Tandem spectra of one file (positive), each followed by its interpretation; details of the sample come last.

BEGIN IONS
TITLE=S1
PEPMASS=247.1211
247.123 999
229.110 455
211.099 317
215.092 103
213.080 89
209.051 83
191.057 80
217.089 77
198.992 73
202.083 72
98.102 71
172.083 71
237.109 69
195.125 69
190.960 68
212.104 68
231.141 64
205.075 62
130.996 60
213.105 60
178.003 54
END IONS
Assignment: Mass differences fit H2O to 229.110, 2 H2O to 211.099, C3H6 to 205.075, C4H8 to 191.057. It comes off at 6.1 min.

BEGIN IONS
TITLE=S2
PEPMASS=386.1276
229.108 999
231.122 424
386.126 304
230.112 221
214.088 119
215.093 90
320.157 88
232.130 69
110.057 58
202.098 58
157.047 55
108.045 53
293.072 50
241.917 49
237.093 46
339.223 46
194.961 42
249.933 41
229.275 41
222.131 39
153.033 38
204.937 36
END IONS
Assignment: Ion C18H20N5O3S+, likely [M+H]+ of C18H19N5O3S; structure open. Confidence 0.87. It comes off at 5.3 min.
Candidates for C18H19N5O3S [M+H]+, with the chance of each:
  23% COc1ccc(C)c(Nc2nccnc2NS(=O)(=O)c2cccc(N)c2)c1
  4% Nc1ccc(S(=O)(=O)Nc2nc3ccccc3nc2N2CCOCC2)cc1
  73% something else
Fragment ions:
  108.045 C6H6NO+
  202.098 C11H12N3O+
  215.093 C11H11N4O+
  229.108 C12H13N4O+
  386.126 C18H20N5O3S+ precursor

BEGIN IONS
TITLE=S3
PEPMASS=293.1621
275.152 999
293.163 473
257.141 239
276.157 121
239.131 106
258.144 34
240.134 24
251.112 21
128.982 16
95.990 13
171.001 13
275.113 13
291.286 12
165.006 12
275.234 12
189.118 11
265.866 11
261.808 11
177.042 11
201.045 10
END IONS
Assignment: Mass differences fit H2O to 275.152, 2 H2O to 257.141, 3 H2O to 239.131. It comes off at 7.0 min.

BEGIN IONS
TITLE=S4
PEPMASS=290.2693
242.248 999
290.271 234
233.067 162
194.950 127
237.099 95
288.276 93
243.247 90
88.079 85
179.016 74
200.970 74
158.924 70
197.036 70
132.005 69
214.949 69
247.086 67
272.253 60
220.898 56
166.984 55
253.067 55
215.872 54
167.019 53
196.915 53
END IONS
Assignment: Tentative composition C16H36NO3+. Confidence 0.71. It comes off at 5.4 min.
Fragment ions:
  242.248 C15H32NO+
  290.271 C16H36NO3+ precursor

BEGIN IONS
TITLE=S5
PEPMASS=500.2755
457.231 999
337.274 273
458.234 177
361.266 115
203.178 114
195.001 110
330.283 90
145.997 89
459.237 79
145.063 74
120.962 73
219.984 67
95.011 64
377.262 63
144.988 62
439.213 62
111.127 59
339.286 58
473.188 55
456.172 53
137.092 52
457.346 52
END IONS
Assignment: Probably LPE 18:2, C23H44NO7P, as [M+Na]+. Confidence 0.76. It comes off at 6.3 min.
Fragment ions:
  95.011 C3H4NaO2+
  145.063 C8H10NaO+
  145.997 C2H6NNaO3P+
  337.274 C21H37O3+
  339.286 C19H40NaO3+
  457.231 C21H39NaO7P+

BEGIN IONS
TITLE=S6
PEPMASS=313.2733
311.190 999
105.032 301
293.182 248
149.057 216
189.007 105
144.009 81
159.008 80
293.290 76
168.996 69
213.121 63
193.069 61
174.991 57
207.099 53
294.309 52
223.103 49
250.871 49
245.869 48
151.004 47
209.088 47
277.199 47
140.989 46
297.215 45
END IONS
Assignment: The ion is C19H37O3+. This ion alone may not settle the call. Much of the strong signal is not assigned to this ion. It comes off at 7.9 min.

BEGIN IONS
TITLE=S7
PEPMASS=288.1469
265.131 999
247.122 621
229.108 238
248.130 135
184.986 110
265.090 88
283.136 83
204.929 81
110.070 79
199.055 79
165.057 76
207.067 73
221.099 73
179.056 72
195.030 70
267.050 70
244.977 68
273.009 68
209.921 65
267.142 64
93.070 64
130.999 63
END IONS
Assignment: By mass alone: 110.070 C5H8N3+, 93.070 C7H9+. It comes off at 6.2 min.

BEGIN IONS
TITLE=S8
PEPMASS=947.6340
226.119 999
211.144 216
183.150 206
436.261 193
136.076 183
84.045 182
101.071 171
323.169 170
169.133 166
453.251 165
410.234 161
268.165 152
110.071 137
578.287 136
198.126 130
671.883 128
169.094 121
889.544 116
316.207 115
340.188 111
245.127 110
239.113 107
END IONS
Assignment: By mass alone: 136.076 C8H10NO+, 110.071 C5H8N3+, 101.071 C4H9N2O+, 84.045 C4H6NO+. Often a marker: 136.076 (tyrosine immonium), 84.045 (glutamate or glutamine fragment); isomers are possible. It comes off at 5.4 min.

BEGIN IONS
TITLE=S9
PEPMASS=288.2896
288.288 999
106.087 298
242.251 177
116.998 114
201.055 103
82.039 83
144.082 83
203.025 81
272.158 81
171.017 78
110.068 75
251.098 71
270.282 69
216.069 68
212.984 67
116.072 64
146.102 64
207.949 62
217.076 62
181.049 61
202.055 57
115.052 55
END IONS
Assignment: The ion is C17H38NO2+. It comes off at 5.6 min.

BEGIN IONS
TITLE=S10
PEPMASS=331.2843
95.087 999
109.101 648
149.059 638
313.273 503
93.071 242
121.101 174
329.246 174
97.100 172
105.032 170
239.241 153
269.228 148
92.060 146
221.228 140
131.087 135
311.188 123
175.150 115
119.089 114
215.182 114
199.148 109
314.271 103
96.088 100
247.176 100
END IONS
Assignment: The ion is C19H39O4+. It comes off at 8.0 min.

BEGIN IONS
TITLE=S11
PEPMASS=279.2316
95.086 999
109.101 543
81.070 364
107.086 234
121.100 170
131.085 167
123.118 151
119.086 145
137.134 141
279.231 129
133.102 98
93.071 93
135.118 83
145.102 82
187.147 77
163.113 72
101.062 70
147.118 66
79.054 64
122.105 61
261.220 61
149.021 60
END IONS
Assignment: Probably FA 18:3, C18H30O2, as [M+H]+. Confidence 0.80. It comes off at 7.7 min.
Fragment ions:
  79.054 C6H7+
  81.070 C6H9+
  95.086 C7H11+
  107.086 C8H11+
  109.101 C8H13+
  119.086 C9H11+
  121.100 C9H13+
  131.085 C10H11+
  133.102 C10H13+
  147.118 C11H15+
  261.220 C18H29O+
  279.231 C18H31O2+ precursor

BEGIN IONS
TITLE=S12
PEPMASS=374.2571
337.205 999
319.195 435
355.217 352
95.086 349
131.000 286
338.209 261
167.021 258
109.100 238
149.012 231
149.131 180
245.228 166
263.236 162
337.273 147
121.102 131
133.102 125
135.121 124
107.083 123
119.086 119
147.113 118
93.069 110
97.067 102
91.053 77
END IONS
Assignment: By mass alone: 133.102 C10H13+, 93.069 C7H9+, 91.053 C7H7+. It comes off at 7.7 min.

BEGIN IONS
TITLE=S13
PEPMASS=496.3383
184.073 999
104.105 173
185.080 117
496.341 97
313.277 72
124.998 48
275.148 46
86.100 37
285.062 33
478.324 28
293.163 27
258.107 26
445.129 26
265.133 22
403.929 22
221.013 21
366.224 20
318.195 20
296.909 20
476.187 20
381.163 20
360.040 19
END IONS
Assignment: The ion is C24H51NO7P+. Likely class: Glycerophospholipids. A better scan would help confirm this. Confidence 0.98. It comes off at 6.6 min.
Fragment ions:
  184.073 C5H15NO4P+
  496.341 C24H51NO7P+ precursor

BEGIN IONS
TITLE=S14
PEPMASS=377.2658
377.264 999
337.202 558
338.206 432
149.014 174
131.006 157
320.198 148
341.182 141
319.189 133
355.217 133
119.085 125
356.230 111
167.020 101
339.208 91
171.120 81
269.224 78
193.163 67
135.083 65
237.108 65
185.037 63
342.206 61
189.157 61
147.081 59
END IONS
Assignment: Tentative composition C21H38NaO4+. This ion alone may not settle the call. Much of the strong signal is not assigned to this ion. It comes off at 7.6 min.

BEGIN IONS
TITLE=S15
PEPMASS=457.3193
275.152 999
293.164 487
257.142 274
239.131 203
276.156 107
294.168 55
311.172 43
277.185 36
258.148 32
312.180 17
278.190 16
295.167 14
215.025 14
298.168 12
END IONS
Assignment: Formula candidates: C24H46N2O4P+ 0.41. It comes off at 6.9 min.

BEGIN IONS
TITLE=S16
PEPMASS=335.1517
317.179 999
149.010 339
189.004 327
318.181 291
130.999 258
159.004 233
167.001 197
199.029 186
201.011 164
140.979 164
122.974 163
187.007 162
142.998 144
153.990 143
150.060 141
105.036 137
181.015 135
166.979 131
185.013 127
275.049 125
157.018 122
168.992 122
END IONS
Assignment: Unknown. It comes off at 7.8 min.

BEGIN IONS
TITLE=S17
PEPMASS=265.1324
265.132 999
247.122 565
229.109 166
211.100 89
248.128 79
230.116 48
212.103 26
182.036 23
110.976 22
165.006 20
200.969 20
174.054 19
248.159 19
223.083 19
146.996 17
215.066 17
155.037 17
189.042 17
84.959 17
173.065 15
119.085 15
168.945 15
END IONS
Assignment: Tentative composition C17H17N2O+. A better scan would help confirm this. Confidence 0.61. It comes off at 6.1 min.
Fragment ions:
  211.100 C14H13NO+•
  247.122 C17H15N2+
  265.132 C17H17N2O+ precursor

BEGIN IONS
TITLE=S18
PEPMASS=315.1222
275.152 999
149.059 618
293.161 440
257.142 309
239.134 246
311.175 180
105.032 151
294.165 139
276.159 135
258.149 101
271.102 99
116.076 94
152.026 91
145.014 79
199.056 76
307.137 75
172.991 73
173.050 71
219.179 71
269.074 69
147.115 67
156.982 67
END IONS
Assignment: Tentative composition C18H19O5+. A better scan would help confirm this. Much of the strong signal is not assigned to this ion. It comes off at 7.1 min.

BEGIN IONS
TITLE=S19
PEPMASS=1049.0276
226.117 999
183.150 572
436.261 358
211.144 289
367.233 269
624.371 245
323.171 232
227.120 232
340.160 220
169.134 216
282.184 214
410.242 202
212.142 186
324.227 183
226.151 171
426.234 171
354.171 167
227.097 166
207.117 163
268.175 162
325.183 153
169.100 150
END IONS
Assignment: By mass alone: 169.134 C9H17N2O+, 169.100 C13H13+. It comes off at 5.4 min.

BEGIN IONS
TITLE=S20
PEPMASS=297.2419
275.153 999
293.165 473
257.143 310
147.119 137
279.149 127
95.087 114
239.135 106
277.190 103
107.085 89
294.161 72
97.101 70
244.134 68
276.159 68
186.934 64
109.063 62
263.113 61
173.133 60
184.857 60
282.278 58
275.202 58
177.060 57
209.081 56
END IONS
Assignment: Tentative composition C18H33O3+. A better scan would help confirm this. Much of the strong signal is not assigned to this ion. It comes off at 7.0 min.

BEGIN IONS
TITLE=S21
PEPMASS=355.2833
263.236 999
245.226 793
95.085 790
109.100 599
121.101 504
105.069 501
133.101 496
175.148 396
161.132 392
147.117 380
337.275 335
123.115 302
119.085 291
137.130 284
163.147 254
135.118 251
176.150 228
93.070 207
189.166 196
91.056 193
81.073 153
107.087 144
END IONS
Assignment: Ion C21H39O4+, likely [M+H]+ of C21H38O4; structure open. Confidence 0.92. It comes off at 7.6 min.
Fragment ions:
  93.070 C7H9+
  95.085 C7H11+
  105.069 C8H9+
  119.085 C9H11+
  121.101 C9H13+
  133.101 C10H13+
  147.117 C11H15+
  161.132 C12H17+
  163.147 C12H19+
  175.148 C13H19+
  245.226 C18H29+
  263.236 C18H31O+
  337.275 C21H37O3+

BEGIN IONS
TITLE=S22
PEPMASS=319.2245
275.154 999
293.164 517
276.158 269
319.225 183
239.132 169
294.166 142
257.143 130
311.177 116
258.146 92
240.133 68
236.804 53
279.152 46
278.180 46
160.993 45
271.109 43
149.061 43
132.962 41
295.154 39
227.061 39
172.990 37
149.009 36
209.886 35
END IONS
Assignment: The ion is C18H32NaO3+. This ion alone may not settle the call. Much of the strong signal is not assigned to this ion. It comes off at 7.0 min.

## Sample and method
Source: Homo sapiens
Mass spectrometer: maXis
Study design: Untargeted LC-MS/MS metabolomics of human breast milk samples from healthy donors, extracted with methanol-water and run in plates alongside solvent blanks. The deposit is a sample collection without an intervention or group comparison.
Material: breast milk
Extract: methanol-water (4:1)
Clinical group: healthy
Method: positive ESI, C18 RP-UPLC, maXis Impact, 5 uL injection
Tags: breast milk, GNPS, SEED CMI
